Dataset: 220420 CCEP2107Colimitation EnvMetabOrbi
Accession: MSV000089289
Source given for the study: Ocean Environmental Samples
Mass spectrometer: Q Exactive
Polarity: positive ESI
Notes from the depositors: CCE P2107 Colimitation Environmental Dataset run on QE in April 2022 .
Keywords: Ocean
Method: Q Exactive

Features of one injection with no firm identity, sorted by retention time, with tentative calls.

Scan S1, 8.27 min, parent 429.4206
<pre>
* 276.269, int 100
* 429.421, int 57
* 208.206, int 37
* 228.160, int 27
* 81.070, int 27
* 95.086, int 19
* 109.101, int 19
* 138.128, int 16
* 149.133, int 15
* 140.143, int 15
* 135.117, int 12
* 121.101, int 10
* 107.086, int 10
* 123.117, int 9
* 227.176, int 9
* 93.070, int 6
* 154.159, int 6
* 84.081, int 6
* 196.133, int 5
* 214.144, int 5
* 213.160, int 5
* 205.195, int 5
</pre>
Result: [M+H]+ of C29H52N2; a weak lead is CC(C)=CCNCCCCN(CC=C(C)C)CC1C(C)=CCC2C(C)(C)CCCC12C or something close to it.
Peak assignments: m/z 81.070 C6H9+; m/z 84.081 C5H10N+; m/z 93.070 C7H9+; m/z 95.086 C7H11+; m/z 107.086 C8H11+; m/z 109.101 C8H13+; m/z 121.101 C9H13+; m/z 123.117 C9H15+; m/z 135.117 C10H15+; m/z 138.128 C9H16N+; m/z 140.143 C9H18N+; m/z 149.133 C11H17+; m/z 154.159 C10H20N+; m/z 205.195 C15H25+; m/z 208.206 C14H26N+; m/z 276.269 C19H34N+ (loss of C10H19N); m/z 429.421 C29H53N2+ precursor
Possible structures for C29H52N2 [M+H]+ (probability): 0.19 CC(C)=CCNCCCCN(CC=C(C)C)CC1C(C)=CCC2C(C)(C)CCCC12C; 0.10 CC(C)=CCCC(C)=CCCC(C)=CCNCCCCNCC=C(C)CCC=C(C)C (in silico); 0.71 other

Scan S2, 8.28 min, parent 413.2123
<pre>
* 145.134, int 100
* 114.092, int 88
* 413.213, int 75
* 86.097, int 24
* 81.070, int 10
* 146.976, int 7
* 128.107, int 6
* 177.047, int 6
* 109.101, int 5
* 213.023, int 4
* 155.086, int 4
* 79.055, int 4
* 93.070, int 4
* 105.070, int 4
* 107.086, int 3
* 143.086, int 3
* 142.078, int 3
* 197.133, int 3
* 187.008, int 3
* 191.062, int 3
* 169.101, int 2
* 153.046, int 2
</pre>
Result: Ranked ion formulas (unconfirmed): C22H35Cl2N2O+, score 0.10. Low-mass fragments fit 145.134 C7H17N2O+, 128.107 C7H14NO+, 114.092 C6H12NO+, 86.097 C5H12N+, 81.070 C6H9+. Possible markers: 86.097 (leucine or isoleucine immonium).

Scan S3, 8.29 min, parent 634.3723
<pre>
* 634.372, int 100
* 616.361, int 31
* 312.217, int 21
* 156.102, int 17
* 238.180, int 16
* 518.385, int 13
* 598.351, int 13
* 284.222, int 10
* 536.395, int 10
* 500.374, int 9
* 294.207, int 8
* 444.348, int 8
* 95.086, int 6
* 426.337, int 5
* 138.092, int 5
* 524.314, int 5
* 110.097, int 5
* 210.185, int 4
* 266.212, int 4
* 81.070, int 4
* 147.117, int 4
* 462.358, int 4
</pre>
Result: Ranked ion formulas (unconfirmed): C33H57KNO8+, score 0.50; C36H53NNaO7+, score 0.48. Losses from the precursor: H2O to 616.361, 2 H2O to 598.351, H3PO4 to 536.395. Low-mass fragments fit 156.102 C8H14NO2+, 147.117 C11H15+, 138.092 C8H12NO+, 110.097 C7H12N+, 95.086 C7H11+, 81.070 C6H9+.

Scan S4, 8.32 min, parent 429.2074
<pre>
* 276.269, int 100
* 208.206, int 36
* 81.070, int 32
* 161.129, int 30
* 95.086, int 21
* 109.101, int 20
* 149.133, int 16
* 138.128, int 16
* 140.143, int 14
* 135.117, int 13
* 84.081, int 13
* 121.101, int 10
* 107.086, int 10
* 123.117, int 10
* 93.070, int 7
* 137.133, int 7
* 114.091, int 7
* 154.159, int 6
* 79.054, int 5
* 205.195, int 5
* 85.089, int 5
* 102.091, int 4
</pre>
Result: Ranked ion formulas (unconfirmed): C22H35Cl2N2O2+, score 0.35. Low-mass fragments fit 161.129 C7H17N2O2+, 154.159 C10H20N+, 149.133 C11H17+, 140.143 C9H18N+, 138.128 C9H16N+, 137.133 C10H17+, 135.117 C10H15+, 123.117 C9H15+, 121.101 C9H13+, 114.091 C6H12NO+, 109.101 C8H13+, 107.086 C8H11+, 95.086 C7H11+, 93.070 C7H9+, 84.081 C5H10N+, 81.070 C6H9+, 79.054 C6H7+.

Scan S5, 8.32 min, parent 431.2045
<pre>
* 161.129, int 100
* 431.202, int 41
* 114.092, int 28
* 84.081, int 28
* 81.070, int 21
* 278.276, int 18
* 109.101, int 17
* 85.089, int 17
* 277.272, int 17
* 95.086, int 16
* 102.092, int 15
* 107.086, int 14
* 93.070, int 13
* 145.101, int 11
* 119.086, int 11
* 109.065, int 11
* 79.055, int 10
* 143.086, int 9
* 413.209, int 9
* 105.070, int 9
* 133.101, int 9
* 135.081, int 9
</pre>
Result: Low-mass fragments fit 161.129 C7H17N2O2+, 145.101 C11H13+, 143.086 C11H11+, 135.081 C9H11O+, 133.101 C10H13+, 119.086 C9H11+, 114.092 C6H12NO+, 109.101 C8H13+, 109.065 C7H9O+, 107.086 C8H11+, 105.070 C8H9+, 102.092 C5H12NO+, 95.086 C7H11+, 93.070 C7H9+, 84.081 C5H10N+, 81.070 C6H9+, 79.055 C6H7+. Possible markers: 84.081 (lysine or pipecolate immonium).

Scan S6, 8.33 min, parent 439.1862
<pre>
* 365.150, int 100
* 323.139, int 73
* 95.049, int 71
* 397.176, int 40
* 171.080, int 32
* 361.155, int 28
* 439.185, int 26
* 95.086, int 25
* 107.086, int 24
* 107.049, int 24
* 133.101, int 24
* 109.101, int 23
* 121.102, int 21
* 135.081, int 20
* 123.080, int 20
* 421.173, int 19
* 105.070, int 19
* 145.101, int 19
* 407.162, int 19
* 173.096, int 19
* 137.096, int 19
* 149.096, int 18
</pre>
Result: Ion C24H27N2O6+, likely [M+H]+ of C24H26N2O6; structure open.
Peak assignments: m/z 95.049 C6H7O+; m/z 95.086 C7H11+; m/z 105.070 C8H9+; m/z 107.049 C7H7O+; m/z 107.086 C8H11+; m/z 109.101 C8H13+; m/z 121.102 C9H13+; m/z 123.080 C8H11O+; m/z 133.101 C10H13+; m/z 135.081 C9H11O+; m/z 137.096 C9H13O+; m/z 145.101 C11H13+; m/z 149.096 C10H13O+; m/z 171.080 C12H11O+; m/z 173.096 C12H13O+; m/z 323.139 C19H19N2O3+ (loss of C5H8O3); m/z 361.155 C22H21N2O3+ (loss of C2H6O3); m/z 365.150 C21H21N2O4+ (loss of C3H6O2); m/z 397.176 C22H25N2O5+ (loss of C2H2O); m/z 407.162 C23H23N2O5+ (loss of CH4O); m/z 439.185 C24H27N2O6+ precursor

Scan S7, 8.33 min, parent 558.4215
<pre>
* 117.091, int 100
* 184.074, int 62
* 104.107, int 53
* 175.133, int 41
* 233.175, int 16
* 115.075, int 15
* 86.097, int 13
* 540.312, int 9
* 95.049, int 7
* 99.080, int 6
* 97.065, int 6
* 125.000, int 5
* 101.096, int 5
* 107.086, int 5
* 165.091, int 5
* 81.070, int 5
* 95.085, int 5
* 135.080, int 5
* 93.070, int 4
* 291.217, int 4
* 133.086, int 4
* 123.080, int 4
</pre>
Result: Low-mass fragments fit 117.091 C6H13O2+, 115.075 C6H11O2+, 107.086 C8H11+, 104.107 C5H14NO+, 101.096 C6H13O+, 99.080 C6H11O+, 97.065 C6H9O+, 95.049 C6H7O+, 86.097 C5H12N+. Possible markers: 104.107 (choline).

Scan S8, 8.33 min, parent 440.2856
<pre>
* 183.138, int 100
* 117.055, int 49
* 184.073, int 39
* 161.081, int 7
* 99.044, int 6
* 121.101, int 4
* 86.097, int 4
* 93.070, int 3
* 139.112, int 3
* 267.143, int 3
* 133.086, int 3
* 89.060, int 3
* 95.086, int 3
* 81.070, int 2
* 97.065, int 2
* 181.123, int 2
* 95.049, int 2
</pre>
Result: Low-mass fragments fit 161.081 C7H13O4+, 117.055 C5H9O3+, 99.044 C5H7O2+.

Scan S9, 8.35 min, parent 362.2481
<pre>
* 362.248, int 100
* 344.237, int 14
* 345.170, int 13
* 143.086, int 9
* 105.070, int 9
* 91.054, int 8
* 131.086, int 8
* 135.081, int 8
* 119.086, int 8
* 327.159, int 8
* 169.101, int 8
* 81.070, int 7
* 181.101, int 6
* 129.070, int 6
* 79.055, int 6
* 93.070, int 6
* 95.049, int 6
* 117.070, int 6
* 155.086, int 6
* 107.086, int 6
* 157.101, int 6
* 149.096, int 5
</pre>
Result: Losses from the precursor: H2O to 344.237. Low-mass fragments fit 169.101 C13H13+, 157.101 C12H13+, 155.086 C12H11+, 149.096 C10H13O+, 143.086 C11H11+, 135.081 C9H11O+, 131.086 C10H11+, 129.070 C10H9+, 119.086 C9H11+, 117.070 C9H9+, 107.086 C8H11+, 105.070 C8H9+, 95.049 C6H7O+, 93.070 C7H9+, 91.054 C7H7+, 81.070 C6H9+, 79.055 C6H7+. Possible markers: 91.054 (benzyl or tropylium).

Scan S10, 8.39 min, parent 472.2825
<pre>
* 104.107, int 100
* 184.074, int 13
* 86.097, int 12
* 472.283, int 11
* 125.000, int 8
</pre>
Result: Ranked ion formulas (unconfirmed): C24H43NO6P+, score 0.68. Top candidate: [M+H]+ of C24H42NO6P. If C24H43NO6P+: fragment formulas: 184.074 C5H15NO4P+, 125.000 C2H6O4P+, 104.107 C5H14NO+, 86.097 C5H12N+.

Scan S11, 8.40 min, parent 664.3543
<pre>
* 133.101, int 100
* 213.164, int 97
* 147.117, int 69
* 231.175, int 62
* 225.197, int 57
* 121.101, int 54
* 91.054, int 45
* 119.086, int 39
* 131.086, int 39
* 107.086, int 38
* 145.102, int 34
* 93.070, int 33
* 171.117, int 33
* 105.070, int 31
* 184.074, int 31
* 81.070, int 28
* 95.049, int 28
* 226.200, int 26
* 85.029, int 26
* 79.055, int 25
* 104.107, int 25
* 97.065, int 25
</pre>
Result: Low-mass fragments fit 171.117 C13H15+, 147.117 C11H15+, 145.102 C11H13+, 133.101 C10H13+, 131.086 C10H11+, 121.101 C9H13+, 119.086 C9H11+, 107.086 C8H11+, 105.070 C8H9+, 104.107 C5H14NO+, 97.065 C6H9O+, 95.049 C6H7O+, 93.070 C7H9+, 91.054 C7H7+, 85.029 C4H5O2+, 81.070 C6H9+, 79.055 C6H7+. Possible markers: 104.107 (choline), 91.054 (benzyl or tropylium).

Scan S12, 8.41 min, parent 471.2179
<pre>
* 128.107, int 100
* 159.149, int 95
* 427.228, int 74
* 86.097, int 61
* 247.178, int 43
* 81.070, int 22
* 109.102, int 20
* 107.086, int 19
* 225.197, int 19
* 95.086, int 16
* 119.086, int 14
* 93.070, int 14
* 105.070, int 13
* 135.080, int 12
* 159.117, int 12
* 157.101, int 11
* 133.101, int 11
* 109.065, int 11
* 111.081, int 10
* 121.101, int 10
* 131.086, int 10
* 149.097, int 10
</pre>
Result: Losses from the precursor: CO2 to 427.228. Low-mass fragments fit 159.149 C8H19N2O+, 159.117 C12H15+, 157.101 C12H13+, 149.097 C10H13O+, 135.080 C9H11O+, 133.101 C10H13+, 131.086 C10H11+, 128.107 C7H14NO+, 121.101 C9H13+, 119.086 C9H11+, 111.081 C7H11O+, 109.102 C8H13+, 109.065 C7H9O+, 107.086 C8H11+, 105.070 C8H9+, 95.086 C7H11+, 93.070 C7H9+, 86.097 C5H12N+, 81.070 C6H9+. Possible markers: 86.097 (leucine or isoleucine immonium).

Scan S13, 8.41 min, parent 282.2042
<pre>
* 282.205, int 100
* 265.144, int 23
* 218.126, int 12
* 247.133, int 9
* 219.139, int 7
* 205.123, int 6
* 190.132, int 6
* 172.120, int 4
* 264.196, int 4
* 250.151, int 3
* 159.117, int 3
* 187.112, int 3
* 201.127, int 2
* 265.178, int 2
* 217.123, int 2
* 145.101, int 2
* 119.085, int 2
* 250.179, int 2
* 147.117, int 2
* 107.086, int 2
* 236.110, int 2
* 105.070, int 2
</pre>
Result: Best ion formula, uncertain: C14H29NNaO3+. Another ion of the same compound would help confirm this.

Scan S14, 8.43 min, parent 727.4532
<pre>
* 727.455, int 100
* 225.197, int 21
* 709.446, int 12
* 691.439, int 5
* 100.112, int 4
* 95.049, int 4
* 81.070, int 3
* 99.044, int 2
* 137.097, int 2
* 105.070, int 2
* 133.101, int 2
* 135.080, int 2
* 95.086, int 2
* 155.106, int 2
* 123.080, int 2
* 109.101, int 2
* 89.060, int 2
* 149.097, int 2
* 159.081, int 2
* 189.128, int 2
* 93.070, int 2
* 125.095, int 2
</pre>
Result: Low-mass fragments fit 149.097 C10H13O+, 133.101 C10H13+, 123.080 C8H11O+, 109.101 C8H13+, 105.070 C8H9+, 100.112 C6H14N+, 99.044 C5H7O2+, 95.086 C7H11+, 95.049 C6H7O+, 93.070 C7H9+, 89.060 C4H9O2+, 81.070 C6H9+.

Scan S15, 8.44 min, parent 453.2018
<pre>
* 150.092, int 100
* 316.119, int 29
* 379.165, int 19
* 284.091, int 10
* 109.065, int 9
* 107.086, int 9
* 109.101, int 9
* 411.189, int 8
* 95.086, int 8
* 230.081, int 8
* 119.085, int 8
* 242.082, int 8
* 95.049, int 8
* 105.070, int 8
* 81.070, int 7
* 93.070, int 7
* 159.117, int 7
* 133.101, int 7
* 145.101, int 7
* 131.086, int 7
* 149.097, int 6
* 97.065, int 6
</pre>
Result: Best ion formula, uncertain: C25H29N2O6+.
Peak assignments: m/z 81.070 C6H9+; m/z 93.070 C7H9+; m/z 95.049 C6H7O+; m/z 95.086 C7H11+; m/z 97.065 C6H9O+; m/z 105.070 C8H9+; m/z 107.086 C8H11+; m/z 109.065 C7H9O+; m/z 109.101 C8H13+; m/z 119.085 C9H11+; m/z 131.086 C10H11+; m/z 133.101 C10H13+; m/z 145.101 C11H13+; m/z 149.097 C10H13O+; m/z 150.092 C9H12NO+; m/z 159.117 C12H15+; m/z 230.081 C13H12NO3+; m/z 242.082 C14H12NO3+; m/z 284.091 C16H14NO4+ (loss of C9H15NO2); m/z 316.119 C17H18NO5+ (loss of C8H11NO); m/z 379.165 C22H23N2O4+ (loss of C3H6O2)

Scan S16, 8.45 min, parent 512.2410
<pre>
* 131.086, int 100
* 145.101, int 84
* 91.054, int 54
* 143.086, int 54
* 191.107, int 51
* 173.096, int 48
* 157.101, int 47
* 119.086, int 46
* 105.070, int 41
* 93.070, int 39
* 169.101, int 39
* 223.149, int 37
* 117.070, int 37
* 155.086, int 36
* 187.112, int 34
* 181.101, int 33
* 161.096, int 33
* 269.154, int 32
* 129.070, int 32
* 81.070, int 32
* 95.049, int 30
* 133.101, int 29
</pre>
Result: Ranked ion formulas (unconfirmed): C25H39NO8P+, score 0.72. Top candidate: [M+H]+ of C25H38NO8P. If C25H39NO8P+: main product ions: 269.154 C18H21O2+, 223.149 C17H19+, 191.107 C12H15O2+, 187.112 C13H15O+, 181.101 C14H13+, 173.096 C12H13O+, 169.101 C13H13+, 161.096 C11H13O+, 157.101 C12H13+, 155.086 C12H11+, 145.101 C11H13+, 143.086 C11H11+, 133.101 C10H13+, 131.086 C10H11+, 129.070 C10H9+, 119.086 C9H11+, 117.070 C9H9+, 105.070 C8H9+, 95.049 C6H7O+, 93.070 C7H9+, 91.054 C7H7+, 81.070 C6H9+.

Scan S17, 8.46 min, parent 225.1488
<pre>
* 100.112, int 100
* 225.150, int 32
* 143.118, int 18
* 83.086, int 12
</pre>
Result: Ion formula C13H21O3+; adduct and structure open. This scan alone may not settle the call.

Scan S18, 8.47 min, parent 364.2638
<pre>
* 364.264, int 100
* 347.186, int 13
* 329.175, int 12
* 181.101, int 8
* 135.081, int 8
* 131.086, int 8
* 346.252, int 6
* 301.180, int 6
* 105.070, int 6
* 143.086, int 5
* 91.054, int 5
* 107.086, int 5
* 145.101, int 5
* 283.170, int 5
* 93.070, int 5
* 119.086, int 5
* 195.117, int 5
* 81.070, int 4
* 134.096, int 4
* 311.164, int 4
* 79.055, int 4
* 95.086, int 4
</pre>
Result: Losses from the precursor: H2O to 346.252. Low-mass fragments fit 145.101 C11H13+, 143.086 C11H11+, 135.081 C9H11O+, 134.096 C9H12N+, 131.086 C10H11+, 119.086 C9H11+, 107.086 C8H11+, 105.070 C8H9+, 95.086 C7H11+, 93.070 C7H9+, 91.054 C7H7+, 81.070 C6H9+, 79.055 C6H7+. Possible markers: 91.054 (benzyl or tropylium).

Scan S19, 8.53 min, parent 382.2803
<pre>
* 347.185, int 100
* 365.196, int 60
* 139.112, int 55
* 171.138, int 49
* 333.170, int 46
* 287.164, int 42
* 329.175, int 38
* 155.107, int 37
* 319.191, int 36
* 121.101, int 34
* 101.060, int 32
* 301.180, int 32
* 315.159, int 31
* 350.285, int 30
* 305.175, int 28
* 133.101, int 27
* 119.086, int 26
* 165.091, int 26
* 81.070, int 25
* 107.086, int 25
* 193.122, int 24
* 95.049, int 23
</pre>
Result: Ion C18H40NO7+, likely [M+NH4]+ of C18H36O7; structure open. This scan alone may not settle the call.
Peak assignments: m/z 81.070 C6H9+; m/z 95.049 C6H7O+; m/z 101.060 C5H9O2+; m/z 107.086 C8H11+; m/z 119.086 C9H11+; m/z 121.101 C9H13+; m/z 133.101 C10H13+; m/z 139.112 C9H15O+; m/z 155.107 C9H15O2+; m/z 165.091 C10H13O2+; m/z 171.138 C10H19O2+; m/z 193.122 C12H17O2+ (loss of C6H23NO5)

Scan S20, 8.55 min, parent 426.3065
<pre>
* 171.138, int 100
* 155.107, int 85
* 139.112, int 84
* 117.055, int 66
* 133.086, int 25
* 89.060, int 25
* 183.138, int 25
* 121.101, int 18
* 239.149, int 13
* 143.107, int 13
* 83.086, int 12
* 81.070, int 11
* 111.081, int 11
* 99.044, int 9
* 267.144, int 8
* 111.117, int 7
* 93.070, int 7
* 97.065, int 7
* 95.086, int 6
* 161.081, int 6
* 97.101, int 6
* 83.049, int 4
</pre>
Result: Ion C20H44NO8+, likely [M+NH4]+ of C20H40O8; structure open.
Peak assignments: m/z 81.070 C6H9+; m/z 83.086 C6H11+; m/z 89.060 C4H9O2+; m/z 93.070 C7H9+; m/z 95.086 C7H11+; m/z 97.065 C6H9O+; m/z 97.101 C7H13+; m/z 99.044 C5H7O2+; m/z 111.081 C7H11O+; m/z 111.117 C8H15+; m/z 117.055 C5H9O3+; m/z 121.101 C9H13+; m/z 133.086 C6H13O3+; m/z 139.112 C9H15O+; m/z 143.107 C8H15O2+; m/z 155.107 C9H15O2+; m/z 161.081 C7H13O4+; m/z 171.138 C10H19O2+; m/z 183.138 C11H19O2+; m/z 239.149 C10H23O6+ (loss of C10H21NO2); m/z 267.144 C11H23O7+ (loss of C9H21NO)

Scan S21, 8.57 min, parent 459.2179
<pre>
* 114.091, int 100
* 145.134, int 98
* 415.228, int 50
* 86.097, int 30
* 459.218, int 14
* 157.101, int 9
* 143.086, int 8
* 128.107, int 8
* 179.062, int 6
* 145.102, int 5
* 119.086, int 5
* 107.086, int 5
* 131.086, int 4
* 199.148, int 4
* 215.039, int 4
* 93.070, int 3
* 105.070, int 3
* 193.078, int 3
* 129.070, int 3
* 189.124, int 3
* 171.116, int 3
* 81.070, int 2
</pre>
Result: Best ion formula, uncertain: C23H37Cl2N2O3+.
Peak assignments: m/z 86.097 C5H12N+; m/z 107.086 C8H11+; m/z 114.091 C6H12NO+; m/z 119.086 C9H11+; m/z 128.107 C7H14NO+; m/z 131.086 C10H11+; m/z 143.086 C11H11+; m/z 145.102 C11H13+; m/z 145.134 C7H17N2O+; m/z 157.101 C12H13+; m/z 179.062 C11H12Cl+; m/z 199.148 C15H19+; m/z 415.228 C22H37Cl2N2O+ (loss of CO2); m/z 459.218 C23H37Cl2N2O3+ precursor

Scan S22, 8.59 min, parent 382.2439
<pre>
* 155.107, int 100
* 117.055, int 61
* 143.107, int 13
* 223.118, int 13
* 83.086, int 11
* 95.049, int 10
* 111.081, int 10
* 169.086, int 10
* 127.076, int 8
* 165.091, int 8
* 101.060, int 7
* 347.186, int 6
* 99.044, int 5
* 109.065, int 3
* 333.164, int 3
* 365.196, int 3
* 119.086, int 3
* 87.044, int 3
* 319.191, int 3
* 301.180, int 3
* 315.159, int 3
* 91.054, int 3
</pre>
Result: Ion C17H36NO8+, likely [M+NH4]+ of C17H32O8; structure open.
Peak assignments: m/z 83.086 C6H11+; m/z 95.049 C6H7O+; m/z 99.044 C5H7O2+; m/z 101.060 C5H9O2+; m/z 111.081 C7H11O+; m/z 117.055 C5H9O3+; m/z 127.076 C7H11O2+; m/z 143.107 C8H15O2+; m/z 155.107 C9H15O2+; m/z 165.091 C10H13O2+; m/z 169.086 C9H13O3+; m/z 223.118 C9H19O6+ (loss of C8H17NO2)
